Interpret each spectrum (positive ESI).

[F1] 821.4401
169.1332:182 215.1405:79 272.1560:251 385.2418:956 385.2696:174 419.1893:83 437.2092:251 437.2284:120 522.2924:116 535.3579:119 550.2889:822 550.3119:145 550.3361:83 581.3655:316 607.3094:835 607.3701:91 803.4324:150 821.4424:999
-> Losses from the precursor: H2O to 803.4324. Retention time: 5.7 min.

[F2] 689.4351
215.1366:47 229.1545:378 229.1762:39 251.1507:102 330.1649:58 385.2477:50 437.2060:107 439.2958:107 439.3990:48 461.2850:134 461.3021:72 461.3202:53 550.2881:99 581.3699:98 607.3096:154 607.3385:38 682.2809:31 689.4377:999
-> Tentative composition C34H57N8O7+. Estimated probability 0.57. Retention time: 5.7 min.
Chance of each structure for C34H56N8O7 [M+H]+: 0.37 CC(C)CC(NC(=O)C1CCCN1C(=O)C(CC(C)C)NC(=O)C1CCCN1C(=O)C(CC(C)C)NC(=O)C(N)Cc1cnc[nH]1)C(=O)O; 0.06 CC(C)CC(N)C(=O)NC(Cc1cnc[nH]1)C(=O)NC(CC(C)C)C(=O)N1CCCC1C(=O)NC(CC(C)C)C(=O)N1CCCC1C(=O)O; 0.57 other
Peak assignments: 689.4377 C34H57N8O7+ precursor; 550.2881 C24H38N8O7+•; 439.3990 C25H51N4O2+; 251.1507 C12H19N4O2+; 229.1762 C9H21N6O+; 229.1545 C11H21N2O3+

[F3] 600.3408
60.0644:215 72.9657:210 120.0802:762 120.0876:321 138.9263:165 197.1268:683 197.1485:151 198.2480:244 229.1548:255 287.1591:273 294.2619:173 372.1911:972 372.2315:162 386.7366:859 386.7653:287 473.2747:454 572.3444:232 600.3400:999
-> Losses from the precursor: CO to 572.3444. Retention time: 6.2 min.

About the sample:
Organism or sample type: Bacillus subtilis
Mass spectrometer: 6545 Q-TOF LC/MS
Preparation in this study: Culture extracts analysed by LC-MS/MS on an Agilent 6545 Q-TOF.
Strain: NCIB 3610
Title: Bacillus subtilis 3610 TTC induction preliminary results v1
